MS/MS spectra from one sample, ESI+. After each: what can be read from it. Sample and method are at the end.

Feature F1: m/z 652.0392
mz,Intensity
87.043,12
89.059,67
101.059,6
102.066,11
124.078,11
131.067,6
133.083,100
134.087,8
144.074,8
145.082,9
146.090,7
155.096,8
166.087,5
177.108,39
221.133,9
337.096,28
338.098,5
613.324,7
Fragments with one fitting formula: 124.078 C7H10NO+, 87.043 C4H7O2+. No confident formula. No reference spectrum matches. It comes off at 264 s.

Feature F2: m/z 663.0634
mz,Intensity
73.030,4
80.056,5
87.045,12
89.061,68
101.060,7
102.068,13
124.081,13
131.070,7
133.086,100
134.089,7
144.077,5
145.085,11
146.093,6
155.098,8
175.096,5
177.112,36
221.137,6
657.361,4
Fragments with one fitting formula: 89.061 C4H9O2+, 87.045 C4H7O2+. No confident formula. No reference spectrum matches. It comes off at 265 s.

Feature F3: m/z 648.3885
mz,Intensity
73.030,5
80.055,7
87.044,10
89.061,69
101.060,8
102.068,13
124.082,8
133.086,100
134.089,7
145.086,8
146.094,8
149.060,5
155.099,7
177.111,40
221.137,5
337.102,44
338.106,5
Fragments with one fitting formula: 89.061 C4H9O2+, 87.044 C4H7O2+. No confident formula. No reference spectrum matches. It comes off at 265 s.

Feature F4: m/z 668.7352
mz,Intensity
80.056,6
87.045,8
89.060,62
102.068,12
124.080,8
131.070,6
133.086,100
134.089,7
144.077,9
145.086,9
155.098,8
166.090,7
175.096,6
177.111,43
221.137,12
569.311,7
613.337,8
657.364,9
Fragments with one fitting formula: 89.060 C4H9O2+, 87.045 C4H7O2+. No confident formula. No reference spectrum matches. It comes off at 265 s.

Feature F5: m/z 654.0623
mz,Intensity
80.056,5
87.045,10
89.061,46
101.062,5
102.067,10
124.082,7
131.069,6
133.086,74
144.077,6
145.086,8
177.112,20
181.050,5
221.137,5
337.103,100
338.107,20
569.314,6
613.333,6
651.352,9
Fragments with one fitting formula: 89.061 C4H9O2+, 87.045 C4H7O2+. No confident formula. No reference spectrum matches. It comes off at 266 s.

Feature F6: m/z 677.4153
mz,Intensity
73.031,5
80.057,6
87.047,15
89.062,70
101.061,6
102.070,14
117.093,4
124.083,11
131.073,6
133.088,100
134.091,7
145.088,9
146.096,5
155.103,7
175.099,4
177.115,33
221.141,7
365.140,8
Fragments with one fitting formula: 89.062 C4H9O2+, 87.047 C4H7O2+. No confident formula. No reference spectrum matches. It comes off at 266 s.

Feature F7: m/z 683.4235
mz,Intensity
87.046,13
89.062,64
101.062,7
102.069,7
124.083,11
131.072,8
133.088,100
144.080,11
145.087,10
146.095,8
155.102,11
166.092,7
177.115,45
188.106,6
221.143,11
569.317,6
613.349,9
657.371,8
Fragments with one fitting formula: 89.062 C4H9O2+, 87.046 C4H7O2+. No confident formula. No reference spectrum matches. It comes off at 267 s.

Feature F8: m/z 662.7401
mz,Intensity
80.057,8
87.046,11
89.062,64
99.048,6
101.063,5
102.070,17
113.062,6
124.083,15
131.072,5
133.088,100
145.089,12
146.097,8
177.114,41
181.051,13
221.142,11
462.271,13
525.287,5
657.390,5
Fragments with one fitting formula: 89.062 C4H9O2+, 87.046 C4H7O2+. No confident formula. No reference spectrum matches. It comes off at 267 s.

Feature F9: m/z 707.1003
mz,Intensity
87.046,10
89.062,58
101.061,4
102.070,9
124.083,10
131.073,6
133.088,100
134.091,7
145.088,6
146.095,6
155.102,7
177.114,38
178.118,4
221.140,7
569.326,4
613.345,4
Fragments with one fitting formula: 89.062 C4H9O2+, 87.046 C4H7O2+. No confident formula. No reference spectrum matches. It comes off at 268 s.

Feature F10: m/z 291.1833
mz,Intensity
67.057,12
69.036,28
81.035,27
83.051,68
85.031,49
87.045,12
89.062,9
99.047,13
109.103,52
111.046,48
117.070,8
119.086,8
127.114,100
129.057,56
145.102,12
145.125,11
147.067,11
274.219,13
Mass differences fit C6H10O4 to 145.125. C14H27O6+; most likely C14H26O6 as [M+H]+. No structure assigned. This scan alone may not settle the call. (p = 0.73). It comes off at 271 s.
Chance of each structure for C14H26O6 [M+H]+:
- 9-O-(2,3-dihydroxypropyl) 1-O-ethyl nonanedioate, CCOC(=O)CCCCCCCC(=O)OCC(O)CO (in silico): 13%
- something else: 87%

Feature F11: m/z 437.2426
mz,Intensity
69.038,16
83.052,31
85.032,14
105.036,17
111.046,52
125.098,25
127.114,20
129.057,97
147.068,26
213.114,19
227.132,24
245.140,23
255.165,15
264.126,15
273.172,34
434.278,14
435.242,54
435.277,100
Fragments with one fitting formula: 127.114 C8H15O+, 83.052 C5H7O+. No confident formula. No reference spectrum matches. It comes off at 274 s.

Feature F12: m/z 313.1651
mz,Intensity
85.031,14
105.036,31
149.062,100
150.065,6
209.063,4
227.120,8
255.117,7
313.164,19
Best ion formula, uncertain: C16H25O6+. This ion alone may not settle the call. (p = 0.73). It comes off at 274 s.

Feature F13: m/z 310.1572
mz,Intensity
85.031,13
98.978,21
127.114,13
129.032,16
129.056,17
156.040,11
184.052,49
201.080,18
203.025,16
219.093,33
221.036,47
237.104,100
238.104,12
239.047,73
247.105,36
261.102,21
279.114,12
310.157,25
Mass differences fit CH5N to 279.114, C3H9NO2 to 219.093. C18H20N3O2+; most likely C18H19N3O2 as [M+H]+. No structure assigned. This scan alone may not settle the call. (p = 0.70). It comes off at 275 s.

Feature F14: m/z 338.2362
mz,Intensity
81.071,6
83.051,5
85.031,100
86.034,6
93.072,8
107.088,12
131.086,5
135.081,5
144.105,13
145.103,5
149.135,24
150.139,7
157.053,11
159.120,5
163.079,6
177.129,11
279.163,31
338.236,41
Mass differences fit C3H9N to 279.163. Likely the lipid CAR 12:3 (C19H31NO4, [M+H]+). (p = 0.71). It comes off at 275 s.

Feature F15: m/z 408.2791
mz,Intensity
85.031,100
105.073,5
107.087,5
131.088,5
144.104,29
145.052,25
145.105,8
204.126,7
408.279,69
C23H38NO5+; most likely C23H37NO5 as [M+H]+. No structure assigned. (p = 0.73). It comes off at 310 s.

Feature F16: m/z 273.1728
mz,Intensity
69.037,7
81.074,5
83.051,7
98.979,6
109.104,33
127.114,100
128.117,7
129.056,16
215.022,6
Mass differences fit C6H10O4 to 127.114. Fragments with one fitting formula: 109.104 C8H13+. Ranked ion formulas (unconfirmed): C14H25O5+ 0.28. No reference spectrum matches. It comes off at 314 s.

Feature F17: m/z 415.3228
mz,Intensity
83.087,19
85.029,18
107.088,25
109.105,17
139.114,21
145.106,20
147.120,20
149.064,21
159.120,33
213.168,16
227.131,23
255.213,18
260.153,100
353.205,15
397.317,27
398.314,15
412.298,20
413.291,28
Mass differences fit H2O to 397.317. Ion formula C27H43O3+; adduct and structure open. It comes off at 329 s.

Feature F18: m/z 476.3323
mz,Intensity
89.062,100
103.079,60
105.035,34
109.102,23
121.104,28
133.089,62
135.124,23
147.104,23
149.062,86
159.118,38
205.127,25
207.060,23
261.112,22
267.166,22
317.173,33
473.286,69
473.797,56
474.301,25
Fragments with one fitting formula: 121.104 C9H13+, 89.062 C4H9O2+. No confident formula. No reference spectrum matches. It comes off at 333 s.

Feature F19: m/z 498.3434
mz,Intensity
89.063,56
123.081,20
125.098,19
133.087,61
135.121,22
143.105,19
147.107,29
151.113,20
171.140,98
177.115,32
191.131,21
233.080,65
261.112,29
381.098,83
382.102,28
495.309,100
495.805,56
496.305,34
No confident formula. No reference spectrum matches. It comes off at 333 s.

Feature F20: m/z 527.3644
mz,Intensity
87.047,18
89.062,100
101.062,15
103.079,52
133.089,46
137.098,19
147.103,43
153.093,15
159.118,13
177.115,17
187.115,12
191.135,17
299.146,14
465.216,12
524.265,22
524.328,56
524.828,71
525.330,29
Fragments with one fitting formula: 101.062 C5H9O2+, 89.062 C4H9O2+. No confident formula. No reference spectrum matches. It comes off at 347 s.

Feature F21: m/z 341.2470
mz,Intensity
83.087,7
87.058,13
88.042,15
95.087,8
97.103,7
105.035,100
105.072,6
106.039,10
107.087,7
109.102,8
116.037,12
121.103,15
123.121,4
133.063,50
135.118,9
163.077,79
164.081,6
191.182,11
Fragments with one fitting formula: 121.103 C9H13+, 97.103 C7H13+, 87.058 C3H7N2O+. Ranked ion formulas (unconfirmed): C18H33N2O4+ 0.12. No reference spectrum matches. It comes off at 351 s.

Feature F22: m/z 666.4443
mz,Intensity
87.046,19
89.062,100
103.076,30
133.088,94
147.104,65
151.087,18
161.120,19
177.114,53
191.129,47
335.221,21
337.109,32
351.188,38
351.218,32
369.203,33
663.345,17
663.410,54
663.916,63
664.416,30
Fragments with one fitting formula: 89.062 C4H9O2+, 87.046 C4H7O2+. Ranked ion formulas (unconfirmed): C33H64NO12+ 0.15. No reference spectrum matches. It comes off at 357 s.

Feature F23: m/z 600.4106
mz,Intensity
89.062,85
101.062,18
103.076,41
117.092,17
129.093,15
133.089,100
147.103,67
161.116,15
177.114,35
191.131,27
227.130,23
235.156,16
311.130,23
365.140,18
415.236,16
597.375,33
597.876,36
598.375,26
Fragments with one fitting formula: 89.062 C4H9O2+. Ranked ion formulas (unconfirmed): C32H58NO9+ 0.15. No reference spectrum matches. It comes off at 358 s.

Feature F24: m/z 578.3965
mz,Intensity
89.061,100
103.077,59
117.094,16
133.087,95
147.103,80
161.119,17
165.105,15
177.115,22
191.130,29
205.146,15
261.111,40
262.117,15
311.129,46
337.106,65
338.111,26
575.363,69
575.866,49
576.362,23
Fragments with one fitting formula: 89.061 C4H9O2+. No confident formula. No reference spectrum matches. It comes off at 358 s.

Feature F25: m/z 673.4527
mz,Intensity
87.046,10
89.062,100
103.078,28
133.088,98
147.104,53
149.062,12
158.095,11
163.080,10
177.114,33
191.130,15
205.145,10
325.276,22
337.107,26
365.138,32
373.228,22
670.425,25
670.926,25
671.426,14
Fragments with one fitting formula: 89.062 C4H9O2+, 87.046 C4H7O2+. No confident formula. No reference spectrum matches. It comes off at 369 s.

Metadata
Organism: Homo sapiens
Instrument: maXis
Preparation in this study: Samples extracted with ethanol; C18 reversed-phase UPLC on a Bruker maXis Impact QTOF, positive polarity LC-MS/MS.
Sample: method: C18 RP-UPLC maXis Impact positive mode; material: feces; clinical group: healthy late preterm infant
Tags: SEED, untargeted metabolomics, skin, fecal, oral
